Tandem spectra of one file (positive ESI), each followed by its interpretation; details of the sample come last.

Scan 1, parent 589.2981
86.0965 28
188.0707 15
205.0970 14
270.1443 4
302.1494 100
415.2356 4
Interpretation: Low-mass fragments fit 86.0965 C5H12N+. Retention 152 s.

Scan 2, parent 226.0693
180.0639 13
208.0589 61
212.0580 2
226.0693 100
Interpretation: Ion formula C13H9N2O2+; adduct and structure open. The selected precursor is its M+1 isotope peak. Retention 200 s.

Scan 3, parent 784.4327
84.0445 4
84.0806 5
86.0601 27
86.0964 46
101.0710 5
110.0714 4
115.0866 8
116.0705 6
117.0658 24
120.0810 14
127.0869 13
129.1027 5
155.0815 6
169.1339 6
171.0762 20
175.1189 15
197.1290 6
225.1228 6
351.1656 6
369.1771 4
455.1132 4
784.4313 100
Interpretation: Low-mass fragments fit 171.0762 C7H11N2O3+, 169.1339 C9H17N2O+, 129.1027 C6H13N2O+, 127.0869 C6H11N2O+, 120.0810 C8H10N+, 117.0658 C4H9N2O2+, 116.0705 C5H10NO2+, 115.0866 C5H11N2O+, 101.0710 C4H9N2O+, 86.0964 C5H12N+, 86.0601 C4H8NO+, 84.0806 C5H10N+, 84.0445 C4H6NO+. Retention 127 s.

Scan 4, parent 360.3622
91.0542 5 C7H7+
119.0856 100 C9H11+
240.2685 14 C16H34N+
242.2839 3
360.3627 40 C25H46N+ (precursor)
Interpretation: [M]+ of C25H46N; a weak lead is (4-ethylphenyl)methyl-dimethyl-tetradecylazanium, CCCCCCCCCCCCCC[N+](C)(C)Cc1ccc(CC)cc1 or something close to it. Likely class: Benzene and substituted derivatives. Estimated probability 0.62. Retention 359 s.
Possible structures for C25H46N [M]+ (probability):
  (4-ethylphenyl)methyl-dimethyl-tetradecylazanium, CCCCCCCCCCCCCC[N+](C)(C)Cc1ccc(CC)cc1 (0.62)
  something else (0.38)

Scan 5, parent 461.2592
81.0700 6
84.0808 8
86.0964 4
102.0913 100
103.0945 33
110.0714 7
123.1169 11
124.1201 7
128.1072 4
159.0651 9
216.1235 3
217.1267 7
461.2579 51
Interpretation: Low-mass fragments fit 123.1169 C9H15+, 84.0808 C5H10N+, 81.0700 C6H9+. Retention 142 s.

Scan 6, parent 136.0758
91.0543 100 C7H7+ loss of CH3NO
136.0759 30 C8H10NO+ (precursor)
Interpretation: Ion formula C8H10NO+; adduct and structure open. This scan alone may not settle the call. Estimated probability 0.98. Retention 90 s.

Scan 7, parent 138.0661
82.0654 2 C5H8N+ loss of CN2O
83.0606 10 C4H7N2+ loss of C2HNO
93.0608 1
96.0445 8 C5H6NO+ loss of CH2N2
96.0555 2 C4H6N3+ loss of C2H2O
96.0807 3
109.0397 3 C5H5N2O+ loss of CH3N
110.0601 10
110.0715 38 C5H8N3+ loss of CO
110.0963 2
111.0553 3 C5H7N2O+ loss of HCN
114.9714 3
120.0446 9
121.0285 3
121.0649 3
123.0426 2
138.0662 100 C6H8N3O+ (precursor)
Interpretation: C6H8N3O+; most likely C6H7N3O as [M+H]+. No structure assigned. Estimated probability 0.87. Retention 95 s.

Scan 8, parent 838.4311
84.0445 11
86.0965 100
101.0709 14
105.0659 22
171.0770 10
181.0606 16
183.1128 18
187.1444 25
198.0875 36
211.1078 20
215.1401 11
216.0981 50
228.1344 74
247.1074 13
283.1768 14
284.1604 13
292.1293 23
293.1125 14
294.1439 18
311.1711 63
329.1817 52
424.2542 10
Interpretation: Low-mass fragments fit 105.0659 C3H9N2O2+, 101.0709 C4H9N2O+, 86.0965 C5H12N+, 84.0445 C4H6NO+. Retention 125 s.

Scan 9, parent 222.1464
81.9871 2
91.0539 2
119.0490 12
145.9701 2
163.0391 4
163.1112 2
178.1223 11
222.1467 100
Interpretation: Ion formula probably C11H21NNaO2+. Retention 179 s.

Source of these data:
Sample origin: Homo sapiens
Instrument: Q Exactive
Sample metadata: extract: methanol-water (1:1); clinical group: no disease reported; material: tooth powder; method: C18 reverse phase, ESI positive, Q Exactive
Title: phase2 1000 teeth
Tags: Teeth, Stains
